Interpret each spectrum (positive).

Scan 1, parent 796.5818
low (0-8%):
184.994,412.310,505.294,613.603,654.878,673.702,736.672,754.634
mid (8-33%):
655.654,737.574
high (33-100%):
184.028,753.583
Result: Ion formula probably C45H83NO8P+. Observed at 3376 s.
Peak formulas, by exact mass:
  737.574 C43H80NO6P+•
  184.028 C8H9O3P+•

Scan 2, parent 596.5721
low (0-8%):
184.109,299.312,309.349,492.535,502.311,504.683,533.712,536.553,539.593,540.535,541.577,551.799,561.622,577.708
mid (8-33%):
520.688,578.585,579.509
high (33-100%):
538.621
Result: Reads as inorganic or metal-containing ion. (p = 0.65). Observed at 3381 s.

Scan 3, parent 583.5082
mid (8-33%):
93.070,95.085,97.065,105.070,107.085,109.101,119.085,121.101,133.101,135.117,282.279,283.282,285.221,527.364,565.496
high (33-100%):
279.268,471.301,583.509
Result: Small ions: 135.117 C10H15+, 133.101 C10H13+, 121.101 C9H13+, 119.085 C9H11+, 109.101 C8H13+, 107.085 C8H11+, 105.070 C8H9+, 97.065 C6H9O+, 95.085 C7H11+, 93.070 C7H9+. Observed at 3381 s.

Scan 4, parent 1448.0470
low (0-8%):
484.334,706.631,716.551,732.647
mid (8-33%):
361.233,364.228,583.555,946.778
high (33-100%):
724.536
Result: Ion formula probably C82H149N2O14P2+. This ion alone may not settle the call. Some main peaks are unassigned, so the spectrum may be mixed. Observed at 3387 s.

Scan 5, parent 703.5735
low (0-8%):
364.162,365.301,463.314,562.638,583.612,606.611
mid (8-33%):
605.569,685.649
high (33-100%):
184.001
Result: Ion formula probably C39H80N2O6P+. A better scan would help confirm this. (p = 0.77). Observed at 3395 s.
Peak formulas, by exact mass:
  184.001 C3H7NO6P+

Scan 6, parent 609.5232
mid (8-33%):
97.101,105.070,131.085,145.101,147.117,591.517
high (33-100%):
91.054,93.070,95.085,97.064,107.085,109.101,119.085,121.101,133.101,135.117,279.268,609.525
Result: Ion formula probably C41H69O3+. This ion alone may not settle the call. (p = 0.60). Observed at 3402 s.
Peak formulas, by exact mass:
  609.525 C41H69O3+ (precursor)
  279.268 C19H35O+
  147.117 C11H15+
  145.101 C11H13+
  135.117 C10H15+
  133.101 C10H13+
  131.085 C10H11+
  121.101 C9H13+
  119.085 C9H11+
  109.101 C8H13+
  107.085 C8H11+
  105.070 C8H9+
  97.101 C7H13+
  97.064 C6H9O+
  95.085 C7H11+
  93.070 C7H9+
  91.054 C7H7+

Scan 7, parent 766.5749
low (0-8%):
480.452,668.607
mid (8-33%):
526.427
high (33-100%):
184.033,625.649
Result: Ion formula probably C44H81NO7P+. This ion alone may not settle the call. Observed at 3414 s.

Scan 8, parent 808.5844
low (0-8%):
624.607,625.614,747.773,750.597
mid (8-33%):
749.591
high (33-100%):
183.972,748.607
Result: Ion formula probably C46H83NO8P+. Some main peaks are unassigned, so the spectrum may be mixed. Observed at 3417 s.

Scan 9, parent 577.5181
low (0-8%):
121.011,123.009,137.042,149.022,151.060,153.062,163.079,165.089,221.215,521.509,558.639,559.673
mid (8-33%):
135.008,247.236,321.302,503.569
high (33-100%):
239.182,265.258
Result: Ion formula probably C37H69O4+. Observed at 3419 s.

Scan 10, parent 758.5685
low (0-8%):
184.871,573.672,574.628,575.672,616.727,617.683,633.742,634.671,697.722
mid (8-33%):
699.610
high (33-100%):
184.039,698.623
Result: Ion formula probably C42H81NO8P+. Likely class: Glycerophospholipids. A better scan would help confirm this. (p = 0.86). Observed at 3437 s.
Peak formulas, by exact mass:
  574.628 C40H80N+
  184.039 C11H6NO2+

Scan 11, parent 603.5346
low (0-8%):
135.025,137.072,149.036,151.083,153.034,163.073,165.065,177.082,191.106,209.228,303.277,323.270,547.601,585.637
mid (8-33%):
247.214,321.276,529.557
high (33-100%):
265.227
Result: Ion formula probably C39H71O4+. A better scan would help confirm this. Observed at 3440 s.

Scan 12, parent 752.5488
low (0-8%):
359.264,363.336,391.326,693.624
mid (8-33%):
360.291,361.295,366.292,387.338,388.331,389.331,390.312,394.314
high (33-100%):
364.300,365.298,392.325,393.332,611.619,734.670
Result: Ion formula probably C43H77NO7P+. The selected precursor is its M+2 isotope peak. Observed at 3455 s.

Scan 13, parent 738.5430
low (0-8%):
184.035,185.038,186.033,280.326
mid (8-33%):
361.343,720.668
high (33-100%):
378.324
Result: The ion is C42H77NO7P+. A better scan would help confirm this. Observed at 3463 s.

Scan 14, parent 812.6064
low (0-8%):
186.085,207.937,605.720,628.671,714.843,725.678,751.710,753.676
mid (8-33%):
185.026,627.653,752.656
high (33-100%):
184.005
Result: Ion formula probably C46H85NO8P+. The selected precursor is its M+2 isotope peak. Observed at 3474 s.

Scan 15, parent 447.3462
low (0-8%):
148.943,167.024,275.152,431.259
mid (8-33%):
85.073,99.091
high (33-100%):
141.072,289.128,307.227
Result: Ion formula probably C28H47O4+. Some main peaks are unassigned, so the spectrum may be mixed. Observed at 3476 s.

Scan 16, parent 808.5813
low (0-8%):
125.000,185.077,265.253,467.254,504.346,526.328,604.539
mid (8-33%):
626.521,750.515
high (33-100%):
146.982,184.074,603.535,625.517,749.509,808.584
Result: Ion formula probably C44H84NNaO8P+. A better scan would help confirm this. (p = 0.69). Observed at 3477 s.
Peak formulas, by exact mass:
  808.584 C44H84NNaO8P+ (precursor)
  749.509 C41H75NaO8P+
  603.535 C39H71O4+
  467.254 C23H41NaO6P+
  146.982 C2H5NaO4P+

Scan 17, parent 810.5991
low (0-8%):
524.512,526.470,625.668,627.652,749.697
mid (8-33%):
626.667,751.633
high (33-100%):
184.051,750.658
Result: The ion is C46H85NO8P+. Observed at 3491 s.

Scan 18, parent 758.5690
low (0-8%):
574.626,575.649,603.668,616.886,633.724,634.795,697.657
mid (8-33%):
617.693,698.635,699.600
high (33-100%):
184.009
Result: Ion formula probably C42H81NO8P+. A better scan would help confirm this. Observed at 3502 s.

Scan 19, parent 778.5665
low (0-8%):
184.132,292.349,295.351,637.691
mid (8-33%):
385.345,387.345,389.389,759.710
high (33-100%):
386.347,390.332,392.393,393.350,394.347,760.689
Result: Ion formula probably C45H79NO7P+. The selected precursor is its M+2 isotope peak. Observed at 3509 s.

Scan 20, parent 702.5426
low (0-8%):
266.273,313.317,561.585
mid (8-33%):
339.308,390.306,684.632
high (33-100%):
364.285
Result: Ion formula probably C39H77NO7P+. A better scan would help confirm this. (p = 0.70). Observed at 3516 s.
Peak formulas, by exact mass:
  364.285 C22H38NO3+

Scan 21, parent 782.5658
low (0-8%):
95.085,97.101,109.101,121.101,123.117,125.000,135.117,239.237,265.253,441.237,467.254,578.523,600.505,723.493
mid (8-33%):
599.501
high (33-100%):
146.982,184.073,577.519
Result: The ion is C42H82NNaO8P+. Likely class: Glycerophospholipids. (p = 0.97). Observed at 3524 s.
Peak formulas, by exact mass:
  577.519 C37H69O4+
  467.254 C23H41NaO6P+
  441.237 C21H39NaO6P+
  146.982 C2H5NaO4P+
  109.101 C8H13+
  95.085 C7H11+

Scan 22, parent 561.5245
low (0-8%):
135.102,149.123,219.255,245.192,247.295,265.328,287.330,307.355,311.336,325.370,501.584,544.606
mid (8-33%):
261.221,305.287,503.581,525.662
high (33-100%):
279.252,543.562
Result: Ion formula probably C37H69O3+. A better scan would help confirm this. Some main peaks are unassigned, so the spectrum may be mixed. Observed at 3529 s.

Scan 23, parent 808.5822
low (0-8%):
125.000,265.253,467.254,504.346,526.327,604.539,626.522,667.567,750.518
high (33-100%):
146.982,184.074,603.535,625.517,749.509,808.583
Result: Tentatively the lipid PC 36:2 (C44H84NO8P, [M+Na]+). A better scan would help confirm this. (p = 0.66). Observed at 3540 s.
Peak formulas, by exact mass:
  808.583 C44H84NNaO8P+ (precursor)
  749.509 C41H75NaO8P+
  603.535 C39H71O4+
  146.982 C2H5NaO4P+

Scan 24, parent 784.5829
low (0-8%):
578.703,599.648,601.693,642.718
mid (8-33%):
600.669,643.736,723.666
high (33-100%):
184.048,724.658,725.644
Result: Ion formula probably C44H83NO8P+. A better scan would help confirm this. Some main peaks are unassigned, so the spectrum may be mixed. Observed at 3545 s.

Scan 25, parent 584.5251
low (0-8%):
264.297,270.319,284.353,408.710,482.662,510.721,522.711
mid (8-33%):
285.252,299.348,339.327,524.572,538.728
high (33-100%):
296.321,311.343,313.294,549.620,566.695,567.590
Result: The ion is C35H70NO5+. A better scan would help confirm this. Some main peaks are unassigned, so the spectrum may be mixed. Observed at 3546 s.

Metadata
Organism: Homo sapiens
Instrument: LTQ Orbitrap Velos
Study design: Primary human lung fibroblasts were infected with recombinant MERS coronavirus (icMERS-CoV) or mock-infected, and cells were collected over a 0 to 48 h time course for lipidomics. The design compares infected with time-matched mock cells, with five replicates per condition.
This injection: method: lipidomics LC-MS/MS, positive mode, HSS T3, LTQ Orbitrap Velos; material: primary lung fibroblasts; treatment: icMERS-CoV infection; time: 36 h
Project: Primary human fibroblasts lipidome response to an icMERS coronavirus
